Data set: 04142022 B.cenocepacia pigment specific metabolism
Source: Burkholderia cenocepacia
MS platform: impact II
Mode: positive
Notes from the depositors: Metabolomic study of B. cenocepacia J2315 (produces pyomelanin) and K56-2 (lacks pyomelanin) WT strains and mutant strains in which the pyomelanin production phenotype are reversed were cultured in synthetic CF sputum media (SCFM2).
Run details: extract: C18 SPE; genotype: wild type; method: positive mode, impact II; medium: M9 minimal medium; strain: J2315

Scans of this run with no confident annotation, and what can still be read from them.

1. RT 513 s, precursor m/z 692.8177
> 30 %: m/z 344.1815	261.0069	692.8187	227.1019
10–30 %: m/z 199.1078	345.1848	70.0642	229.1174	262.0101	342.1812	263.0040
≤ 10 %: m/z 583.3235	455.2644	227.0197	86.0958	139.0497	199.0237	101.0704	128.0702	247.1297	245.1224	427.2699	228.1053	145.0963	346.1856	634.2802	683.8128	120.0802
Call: Low-mass fragments fit 139.0497 C6H7N2O2+, 128.0702 C6H10NO2+, 101.0704 C4H9N2O+, 86.0958 C5H12N+, 70.0642 C4H8N+.

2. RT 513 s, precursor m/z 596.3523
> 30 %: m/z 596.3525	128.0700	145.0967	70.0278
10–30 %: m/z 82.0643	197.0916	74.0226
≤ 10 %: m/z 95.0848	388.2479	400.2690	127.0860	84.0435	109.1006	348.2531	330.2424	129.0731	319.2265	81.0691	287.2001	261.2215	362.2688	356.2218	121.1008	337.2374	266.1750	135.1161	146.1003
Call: Candidate ion formulas, none certain: C30H50N3O9+, score 0.36. Low-mass fragments fit 145.0967 C6H13N2O2+, 128.0700 C6H10NO2+, 127.0860 C6H11N2O+, 109.1006 C8H13+, 95.0848 C7H11+, 84.0435 C4H6NO+, 82.0643 C5H8N+, 70.0278 C3H4NO+.

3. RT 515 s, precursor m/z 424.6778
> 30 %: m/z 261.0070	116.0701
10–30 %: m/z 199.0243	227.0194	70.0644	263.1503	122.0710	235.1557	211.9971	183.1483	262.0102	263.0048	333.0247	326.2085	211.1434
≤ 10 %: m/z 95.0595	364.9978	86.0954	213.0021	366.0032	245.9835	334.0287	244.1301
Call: Low-mass fragments fit 122.0710 C6H8N3+, 116.0701 C5H10NO2+, 95.0595 C5H7N2+, 86.0954 C5H12N+, 70.0644 C4H8N+. Possible markers: 70.0644 (proline immonium).

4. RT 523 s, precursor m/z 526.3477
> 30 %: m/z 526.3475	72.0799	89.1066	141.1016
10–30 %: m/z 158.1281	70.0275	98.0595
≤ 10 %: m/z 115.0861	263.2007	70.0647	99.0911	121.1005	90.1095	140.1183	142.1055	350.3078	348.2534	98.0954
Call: Low-mass fragments fit 158.1281 C7H16N3O+, 141.1016 C7H13N2O+, 121.1005 C9H13+, 115.0861 C5H11N2O+, 99.0911 C5H11N2+, 98.0595 C5H8NO+, 89.1066 C4H13N2+, 72.0799 C4H10N+, 70.0647 C4H8N+.

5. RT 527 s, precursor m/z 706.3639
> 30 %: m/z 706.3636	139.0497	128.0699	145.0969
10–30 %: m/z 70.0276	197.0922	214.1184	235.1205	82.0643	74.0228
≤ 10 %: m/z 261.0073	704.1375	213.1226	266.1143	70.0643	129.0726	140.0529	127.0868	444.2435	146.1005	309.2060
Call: Low-mass fragments fit 145.0969 C6H13N2O2+, 139.0497 C6H7N2O2+, 128.0699 C6H10NO2+, 82.0643 C5H8N+, 74.0228 C2H4NO2+, 70.0643 C4H8N+.

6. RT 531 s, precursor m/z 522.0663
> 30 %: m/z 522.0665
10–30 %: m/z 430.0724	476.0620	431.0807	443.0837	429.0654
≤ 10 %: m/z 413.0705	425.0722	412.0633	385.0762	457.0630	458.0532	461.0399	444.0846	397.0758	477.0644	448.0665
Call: Precursor loses CH2O2 to 476.0620, C2H2O3 to 448.0665.

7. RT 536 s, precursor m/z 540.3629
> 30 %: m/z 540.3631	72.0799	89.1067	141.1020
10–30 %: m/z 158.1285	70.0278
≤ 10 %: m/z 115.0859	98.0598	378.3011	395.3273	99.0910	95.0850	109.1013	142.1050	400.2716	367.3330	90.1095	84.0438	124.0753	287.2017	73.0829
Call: Candidate ion formulas, none certain: C28H50N3O7+, score 0.40. Low-mass fragments fit 141.1020 C7H13N2O+, 115.0859 C5H11N2O+, 109.1013 C8H13+, 99.0910 C5H11N2+, 98.0598 C5H8NO+, 95.0850 C7H11+, 89.1067 C4H13N2+, 72.0799 C4H10N+, 70.0278 C3H4NO+.

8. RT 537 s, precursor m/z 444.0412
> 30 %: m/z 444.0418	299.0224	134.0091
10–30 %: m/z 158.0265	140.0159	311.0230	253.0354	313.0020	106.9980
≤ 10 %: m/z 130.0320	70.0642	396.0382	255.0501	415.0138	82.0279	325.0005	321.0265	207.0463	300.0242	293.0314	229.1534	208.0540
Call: Precursor loses CH4S to 396.0382. Low-mass fragments fit 82.0279 C4H4NO+, 70.0642 C4H8N+. Possible markers: 70.0642 (proline immonium).

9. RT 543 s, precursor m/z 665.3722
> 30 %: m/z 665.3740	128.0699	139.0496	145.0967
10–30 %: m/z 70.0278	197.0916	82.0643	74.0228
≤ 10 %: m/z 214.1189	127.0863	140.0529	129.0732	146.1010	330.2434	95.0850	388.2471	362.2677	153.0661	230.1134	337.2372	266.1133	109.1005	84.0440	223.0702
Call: Low-mass fragments fit 145.0967 C6H13N2O2+, 139.0496 C6H7N2O2+, 128.0699 C6H10NO2+, 127.0863 C6H11N2O+, 82.0643 C5H8N+, 74.0228 C2H4NO2+, 70.0278 C3H4NO+.

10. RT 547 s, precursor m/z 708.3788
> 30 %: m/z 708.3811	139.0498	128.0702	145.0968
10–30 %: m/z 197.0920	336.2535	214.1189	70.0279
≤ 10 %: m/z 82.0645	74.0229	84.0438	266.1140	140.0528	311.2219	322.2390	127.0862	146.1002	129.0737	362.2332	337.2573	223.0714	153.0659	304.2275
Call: Low-mass fragments fit 145.0968 C6H13N2O2+, 139.0498 C6H7N2O2+, 128.0702 C6H10NO2+, 127.0862 C6H11N2O+, 84.0438 C4H6NO+, 82.0645 C5H8N+, 74.0229 C2H4NO2+, 70.0279 C3H4NO+.

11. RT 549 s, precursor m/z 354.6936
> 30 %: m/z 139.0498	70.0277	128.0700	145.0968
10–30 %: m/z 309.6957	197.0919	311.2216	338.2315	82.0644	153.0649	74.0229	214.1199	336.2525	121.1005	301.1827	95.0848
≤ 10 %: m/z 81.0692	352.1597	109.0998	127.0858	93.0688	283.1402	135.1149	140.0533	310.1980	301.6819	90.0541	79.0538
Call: Low-mass fragments fit 145.0968 C6H13N2O2+, 139.0498 C6H7N2O2+, 128.0700 C6H10NO2+, 127.0858 C6H11N2O+, 121.1005 C9H13+, 95.0848 C7H11+, 90.0541 C3H8NO2+, 82.0644 C5H8N+, 81.0692 C6H9+, 79.0538 C6H7+, 74.0229 C2H4NO2+.

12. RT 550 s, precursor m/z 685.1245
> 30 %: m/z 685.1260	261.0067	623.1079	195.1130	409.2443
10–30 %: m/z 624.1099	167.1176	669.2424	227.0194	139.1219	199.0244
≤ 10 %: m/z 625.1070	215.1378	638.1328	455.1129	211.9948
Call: Low-mass fragments fit 167.1176 C9H15N2O+, 139.1219 C8H15N2+.

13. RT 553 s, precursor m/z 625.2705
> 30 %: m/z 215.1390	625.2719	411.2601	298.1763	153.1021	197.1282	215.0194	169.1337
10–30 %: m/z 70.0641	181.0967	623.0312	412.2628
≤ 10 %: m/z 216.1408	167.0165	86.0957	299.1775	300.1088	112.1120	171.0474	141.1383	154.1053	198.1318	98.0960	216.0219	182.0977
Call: Low-mass fragments fit 153.1021 C8H13N2O+, 112.1120 C7H14N+, 86.0957 C5H12N+.

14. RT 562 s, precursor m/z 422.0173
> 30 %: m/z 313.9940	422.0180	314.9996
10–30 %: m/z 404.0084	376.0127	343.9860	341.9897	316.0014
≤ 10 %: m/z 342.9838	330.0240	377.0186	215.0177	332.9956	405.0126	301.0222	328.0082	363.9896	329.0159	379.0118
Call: Precursor loses CH2O2 to 376.0127.

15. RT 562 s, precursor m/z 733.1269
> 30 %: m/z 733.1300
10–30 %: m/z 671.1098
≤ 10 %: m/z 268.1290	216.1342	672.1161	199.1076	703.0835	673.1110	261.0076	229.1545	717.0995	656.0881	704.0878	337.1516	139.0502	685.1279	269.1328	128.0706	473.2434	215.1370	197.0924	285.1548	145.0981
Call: Low-mass fragments fit 139.0502 C6H7N2O2+, 128.0706 C6H10NO2+.

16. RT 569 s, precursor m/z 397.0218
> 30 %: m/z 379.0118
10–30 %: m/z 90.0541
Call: Likely metal adduct ion. This scan alone may not settle the call. (p = 0.68)

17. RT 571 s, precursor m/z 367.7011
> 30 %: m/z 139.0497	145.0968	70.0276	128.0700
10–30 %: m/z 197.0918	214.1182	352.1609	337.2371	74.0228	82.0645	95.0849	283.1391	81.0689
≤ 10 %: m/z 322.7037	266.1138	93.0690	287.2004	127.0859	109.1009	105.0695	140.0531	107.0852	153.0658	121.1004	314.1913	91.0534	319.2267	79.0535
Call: Low-mass fragments fit 153.0658 C7H9N2O2+, 145.0968 C6H13N2O2+, 139.0497 C6H7N2O2+, 128.0700 C6H10NO2+, 127.0859 C6H11N2O+, 121.1004 C9H13+, 109.1009 C8H13+, 107.0852 C8H11+, 105.0695 C8H9+, 95.0849 C7H11+, 93.0690 C7H9+, 82.0645 C5H8N+, 81.0689 C6H9+, 74.0228 C2H4NO2+.

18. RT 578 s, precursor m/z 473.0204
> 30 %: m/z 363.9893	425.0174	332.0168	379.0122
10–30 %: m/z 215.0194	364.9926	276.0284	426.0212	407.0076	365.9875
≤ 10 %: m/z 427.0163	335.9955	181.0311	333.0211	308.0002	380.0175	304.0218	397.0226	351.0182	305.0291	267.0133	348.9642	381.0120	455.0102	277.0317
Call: Reads as iron adduct ion (FeC14H20NO12Na+). (p = 0.61)

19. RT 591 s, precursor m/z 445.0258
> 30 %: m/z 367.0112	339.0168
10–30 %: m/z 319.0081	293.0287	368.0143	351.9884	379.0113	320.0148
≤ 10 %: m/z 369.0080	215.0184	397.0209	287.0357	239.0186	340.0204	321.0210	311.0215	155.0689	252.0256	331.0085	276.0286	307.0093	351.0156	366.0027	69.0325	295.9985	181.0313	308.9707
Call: Candidate ion formulas, none certain: C18H13N4O6S2+, score 0.17.
